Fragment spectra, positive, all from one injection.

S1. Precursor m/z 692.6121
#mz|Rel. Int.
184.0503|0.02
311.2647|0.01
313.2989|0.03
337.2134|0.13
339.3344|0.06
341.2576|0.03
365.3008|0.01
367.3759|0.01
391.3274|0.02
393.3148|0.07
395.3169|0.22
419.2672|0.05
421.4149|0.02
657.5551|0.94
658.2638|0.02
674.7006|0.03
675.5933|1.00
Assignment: Ion formula probably C43H82NO5+. Eluted at 63.6 min.

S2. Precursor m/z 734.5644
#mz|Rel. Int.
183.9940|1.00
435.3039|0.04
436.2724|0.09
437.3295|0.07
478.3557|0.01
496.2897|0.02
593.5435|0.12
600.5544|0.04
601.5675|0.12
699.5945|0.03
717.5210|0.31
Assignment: Ion formula probably C40H81NO8P+. Eluted at 63.5 min.

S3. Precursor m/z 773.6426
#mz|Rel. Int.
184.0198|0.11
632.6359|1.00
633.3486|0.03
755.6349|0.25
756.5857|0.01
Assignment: C44H90N2O6P+; most likely C44H89N2O6P as [M+H]+. No structure assigned. This scan alone may not settle the call. Eluted at 63.5 min.
Peak assignments: 755.6349 = C44H88N2O5P+ (loss of H2O)

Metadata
Sample origin: Mus musculus
Study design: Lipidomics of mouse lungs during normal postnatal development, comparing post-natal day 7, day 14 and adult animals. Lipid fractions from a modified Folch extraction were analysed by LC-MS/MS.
Run details: material: lung; method: LC-MS/MS lipidomics, HSS T3 column, Velos Orbitrap, positive mode; strain: C57BL/6J
Data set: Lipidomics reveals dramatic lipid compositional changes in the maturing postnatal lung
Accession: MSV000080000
